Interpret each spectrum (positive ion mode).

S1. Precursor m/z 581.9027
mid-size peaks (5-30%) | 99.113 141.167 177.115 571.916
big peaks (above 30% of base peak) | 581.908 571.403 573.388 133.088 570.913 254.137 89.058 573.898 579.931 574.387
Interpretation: Fragments with one fitting formula: 89.058 C4H9O2+. Commonly read as 89.058 (polyethylene glycol unit), though other structures fit. RT = 477 s

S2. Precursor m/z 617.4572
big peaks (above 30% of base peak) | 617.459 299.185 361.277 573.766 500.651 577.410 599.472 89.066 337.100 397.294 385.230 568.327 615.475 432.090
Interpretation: Ion formula probably C32H66NaO9+. Another ion of the same compound would help confirm this. Some main peaks are unassigned, so the spectrum may be mixed. RT = 495 s

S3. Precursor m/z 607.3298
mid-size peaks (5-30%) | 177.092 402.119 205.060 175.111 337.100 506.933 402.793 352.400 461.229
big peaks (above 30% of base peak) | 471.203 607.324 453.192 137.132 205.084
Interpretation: Fragments with one fitting formula: 137.132 C10H17+. RT = 499 s

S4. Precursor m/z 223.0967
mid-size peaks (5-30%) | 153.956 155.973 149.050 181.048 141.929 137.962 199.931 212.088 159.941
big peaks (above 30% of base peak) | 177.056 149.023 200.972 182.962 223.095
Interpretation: Likely formula C12H14O4 ([M+H]+, ion C12H15O4+). Some main peaks are unassigned, so the spectrum may be mixed. RT = 515 s

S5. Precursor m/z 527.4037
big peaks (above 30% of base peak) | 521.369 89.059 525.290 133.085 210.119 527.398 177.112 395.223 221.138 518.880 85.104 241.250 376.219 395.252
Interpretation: Fragments with one fitting formula: 89.059 C4H9O2+. Commonly read as 89.059 (polyethylene glycol unit), though other structures fit. RT = 518 s

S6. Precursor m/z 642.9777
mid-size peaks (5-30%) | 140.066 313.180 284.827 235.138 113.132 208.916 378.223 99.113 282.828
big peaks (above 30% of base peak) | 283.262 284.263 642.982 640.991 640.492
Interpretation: Fragments with one fitting formula: 113.132 C8H17+. RT = 550 s

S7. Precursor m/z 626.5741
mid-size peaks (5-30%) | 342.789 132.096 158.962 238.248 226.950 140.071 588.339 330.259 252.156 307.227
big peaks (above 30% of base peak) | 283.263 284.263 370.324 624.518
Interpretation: Ion formula probably C38H76NO5+. Some main peaks are unassigned, so the spectrum may be mixed. RT = 593 s

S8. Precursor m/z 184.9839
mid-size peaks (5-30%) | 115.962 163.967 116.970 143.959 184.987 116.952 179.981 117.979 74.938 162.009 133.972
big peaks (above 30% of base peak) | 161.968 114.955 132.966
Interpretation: Likely inorganic or metal-containing ion. RT = 597 s

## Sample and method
Organism listed for the study: Homo sapiens
Acquired on: maXis
Method: UPLC-Q-TOF maXis positive mode
Material: personal beauty product
Data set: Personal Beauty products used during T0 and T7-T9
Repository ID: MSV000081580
